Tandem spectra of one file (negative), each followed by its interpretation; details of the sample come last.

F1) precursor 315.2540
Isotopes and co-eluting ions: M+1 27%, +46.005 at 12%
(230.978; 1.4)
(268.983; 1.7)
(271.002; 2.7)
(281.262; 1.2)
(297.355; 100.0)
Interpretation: Best ion formula, uncertain: C18H35O4-. Some main peaks are unassigned, so the spectrum may be mixed. It comes off at 100.9 min. CE 35.

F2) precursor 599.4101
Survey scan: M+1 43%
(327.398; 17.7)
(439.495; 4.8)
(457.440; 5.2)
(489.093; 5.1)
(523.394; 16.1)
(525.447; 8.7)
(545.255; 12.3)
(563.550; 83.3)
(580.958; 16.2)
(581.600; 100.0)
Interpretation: Best ion formula, uncertain: C40H55O4-. Some main peaks are unassigned, so the spectrum may be mixed. It comes off at 101.0 min. CE 35.

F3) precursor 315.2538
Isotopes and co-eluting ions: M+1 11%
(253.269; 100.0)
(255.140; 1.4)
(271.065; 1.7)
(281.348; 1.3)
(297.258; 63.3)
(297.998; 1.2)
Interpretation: Best ion formula, uncertain: C18H35O4-. Some main peaks are unassigned, so the spectrum may be mixed. It comes off at 101.5 min. CE 35.

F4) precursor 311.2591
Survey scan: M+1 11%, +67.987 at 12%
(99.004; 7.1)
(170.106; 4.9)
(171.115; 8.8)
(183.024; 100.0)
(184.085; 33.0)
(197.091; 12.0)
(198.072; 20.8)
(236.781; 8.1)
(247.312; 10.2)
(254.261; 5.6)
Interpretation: Best ion formula, uncertain: C19H35O3-. Some main peaks are unassigned, so the spectrum may be mixed. It comes off at 101.5 min. CE 35.

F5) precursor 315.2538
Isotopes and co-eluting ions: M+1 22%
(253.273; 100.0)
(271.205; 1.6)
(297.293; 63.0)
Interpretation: Best ion formula, uncertain: C18H35O4-. Some main peaks are unassigned, so the spectrum may be mixed. It comes off at 102.1 min. CE 35.

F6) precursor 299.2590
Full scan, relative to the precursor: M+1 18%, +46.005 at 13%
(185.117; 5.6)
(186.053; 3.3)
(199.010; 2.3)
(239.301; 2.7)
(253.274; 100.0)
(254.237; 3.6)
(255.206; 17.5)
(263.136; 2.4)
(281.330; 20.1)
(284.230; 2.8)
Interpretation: Best ion formula, uncertain: C18H35O3-. A better scan would help confirm this. Some main peaks are unassigned, so the spectrum may be mixed. It comes off at 102.3 min. CE 35.

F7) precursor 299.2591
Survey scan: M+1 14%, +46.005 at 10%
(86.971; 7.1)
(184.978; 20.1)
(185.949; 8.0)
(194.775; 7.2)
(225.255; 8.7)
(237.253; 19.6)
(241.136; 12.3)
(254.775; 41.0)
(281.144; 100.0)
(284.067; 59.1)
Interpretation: Best ion formula, uncertain: C18H35O3-. Some main peaks are unassigned, so the spectrum may be mixed. It comes off at 102.7 min. CE 35.

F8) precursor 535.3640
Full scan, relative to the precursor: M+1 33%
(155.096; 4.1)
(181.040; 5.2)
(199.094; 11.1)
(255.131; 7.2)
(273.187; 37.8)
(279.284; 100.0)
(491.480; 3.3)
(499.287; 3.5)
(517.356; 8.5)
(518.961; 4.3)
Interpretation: Best ion formula, uncertain: C31H51O7-. Some main peaks are unassigned, so the spectrum may be mixed. It comes off at 102.9 min. CE 35.

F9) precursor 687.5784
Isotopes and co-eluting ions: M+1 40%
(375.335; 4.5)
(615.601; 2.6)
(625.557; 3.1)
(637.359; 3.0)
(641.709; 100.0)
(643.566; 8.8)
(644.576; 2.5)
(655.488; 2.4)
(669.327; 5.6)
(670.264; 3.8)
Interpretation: Best ion formula, uncertain: C40H79O8-. A better scan would help confirm this. Some main peaks are unassigned, so the spectrum may be mixed. It comes off at 103.0 min. CE 35.

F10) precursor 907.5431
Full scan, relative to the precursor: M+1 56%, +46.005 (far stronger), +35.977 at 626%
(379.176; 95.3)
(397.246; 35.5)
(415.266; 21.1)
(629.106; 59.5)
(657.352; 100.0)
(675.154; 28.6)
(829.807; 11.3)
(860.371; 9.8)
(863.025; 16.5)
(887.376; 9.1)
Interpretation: Best ion formula, uncertain: C49H79O15-. It comes off at 104.4 min. CE 35.

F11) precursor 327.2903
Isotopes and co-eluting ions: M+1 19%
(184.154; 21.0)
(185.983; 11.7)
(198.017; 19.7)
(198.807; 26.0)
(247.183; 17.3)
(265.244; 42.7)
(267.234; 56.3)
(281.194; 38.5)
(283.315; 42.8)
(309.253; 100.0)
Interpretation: Best ion formula, uncertain: C20H39O3-. Some main peaks are unassigned, so the spectrum may be mixed. It comes off at 104.6 min. CE 35.

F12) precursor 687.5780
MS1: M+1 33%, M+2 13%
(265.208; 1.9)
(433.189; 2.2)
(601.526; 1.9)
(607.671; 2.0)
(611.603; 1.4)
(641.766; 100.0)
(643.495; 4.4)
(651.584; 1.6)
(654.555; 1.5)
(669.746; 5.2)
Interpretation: Likely inorganic or metal-containing ion. Estimated probability 0.65. It comes off at 104.8 min. CE 35.

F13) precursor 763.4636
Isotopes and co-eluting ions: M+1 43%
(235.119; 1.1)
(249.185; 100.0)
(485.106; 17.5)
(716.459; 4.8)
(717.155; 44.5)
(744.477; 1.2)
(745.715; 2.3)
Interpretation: Best ion formula, uncertain: C42H67O12-. Estimated probability 0.65. It comes off at 104.9 min. CE 35.
Fragment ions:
m/z 249.185 C16H25O2-

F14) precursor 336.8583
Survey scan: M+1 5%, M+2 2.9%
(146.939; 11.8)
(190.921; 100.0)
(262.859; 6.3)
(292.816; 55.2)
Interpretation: Likely inorganic or metal-containing ion. A better scan would help confirm this. Estimated probability 0.78. It comes off at 105.2 min. CE 35.

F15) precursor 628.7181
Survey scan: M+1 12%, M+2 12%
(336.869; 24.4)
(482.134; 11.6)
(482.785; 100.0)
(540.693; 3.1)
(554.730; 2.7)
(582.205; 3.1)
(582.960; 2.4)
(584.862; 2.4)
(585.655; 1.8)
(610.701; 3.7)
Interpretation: Likely inorganic or metal-containing ion. Estimated probability 0.65. It comes off at 105.2 min. CE 35.

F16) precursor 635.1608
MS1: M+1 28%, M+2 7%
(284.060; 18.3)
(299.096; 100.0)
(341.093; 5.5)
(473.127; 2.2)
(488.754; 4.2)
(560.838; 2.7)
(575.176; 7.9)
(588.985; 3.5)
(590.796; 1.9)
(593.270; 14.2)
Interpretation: Best ion formula, uncertain: C29H31O16-. A better scan would help confirm this. It comes off at 105.2 min. CE 35.

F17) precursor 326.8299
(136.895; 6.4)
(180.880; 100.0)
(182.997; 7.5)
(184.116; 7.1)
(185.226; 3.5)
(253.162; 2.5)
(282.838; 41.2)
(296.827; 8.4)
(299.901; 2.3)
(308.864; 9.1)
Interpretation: Likely inorganic or metal-containing ion. Estimated probability 0.65. It comes off at 105.3 min. CE 35.

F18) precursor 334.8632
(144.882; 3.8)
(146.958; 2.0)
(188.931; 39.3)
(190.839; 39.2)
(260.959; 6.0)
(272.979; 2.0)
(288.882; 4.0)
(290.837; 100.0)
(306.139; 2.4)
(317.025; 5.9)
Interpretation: Likely inorganic or metal-containing ion. Estimated probability 0.65. It comes off at 105.3 min. CE 35.

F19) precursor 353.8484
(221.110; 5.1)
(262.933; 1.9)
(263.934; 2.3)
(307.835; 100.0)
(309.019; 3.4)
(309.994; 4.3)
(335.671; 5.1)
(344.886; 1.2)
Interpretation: Likely inorganic or metal-containing ion. Estimated probability 0.65. It comes off at 105.3 min. CE 35.

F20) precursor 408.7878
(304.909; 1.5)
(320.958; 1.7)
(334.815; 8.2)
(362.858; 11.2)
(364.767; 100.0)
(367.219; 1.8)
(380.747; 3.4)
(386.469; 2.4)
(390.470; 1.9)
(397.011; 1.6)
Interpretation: Likely inorganic or metal-containing ion. Estimated probability 0.65. It comes off at 105.4 min. CE 35.

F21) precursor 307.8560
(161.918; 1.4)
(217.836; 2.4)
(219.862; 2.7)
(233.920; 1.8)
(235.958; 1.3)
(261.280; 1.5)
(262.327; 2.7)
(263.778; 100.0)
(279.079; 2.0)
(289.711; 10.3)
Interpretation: Likely inorganic or metal-containing ion. Estimated probability 0.65. It comes off at 105.4 min. CE 35.

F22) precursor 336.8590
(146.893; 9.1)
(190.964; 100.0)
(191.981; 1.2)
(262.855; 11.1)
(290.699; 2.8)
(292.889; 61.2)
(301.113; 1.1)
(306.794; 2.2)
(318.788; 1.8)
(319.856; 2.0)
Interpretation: Likely inorganic or metal-containing ion. Estimated probability 0.65. It comes off at 105.7 min. CE 35.

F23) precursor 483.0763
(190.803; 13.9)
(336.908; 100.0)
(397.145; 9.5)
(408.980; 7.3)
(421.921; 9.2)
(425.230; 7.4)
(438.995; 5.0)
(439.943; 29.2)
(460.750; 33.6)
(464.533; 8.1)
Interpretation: Likely inorganic or metal-containing ion. Estimated probability 0.65. The spectrum may be mixed. It comes off at 105.9 min. CE 35.

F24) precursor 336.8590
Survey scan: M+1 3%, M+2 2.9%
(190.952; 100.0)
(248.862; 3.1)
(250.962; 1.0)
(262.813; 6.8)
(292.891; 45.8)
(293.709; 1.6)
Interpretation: Likely inorganic or metal-containing ion. Estimated probability 0.65. It comes off at 106.2 min. CE 35.

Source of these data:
Listed for the study as a whole: Petroselinum crispum, blank sample
Instrument: LTQ-FT (Thermo Fisher Scientific)
Sample metadata: treatment: cultivation shelf grown; tissue: shoot; organism: Petroselinum crispum; cultivar: Paramount
Study: LC-MS analysis of parsley
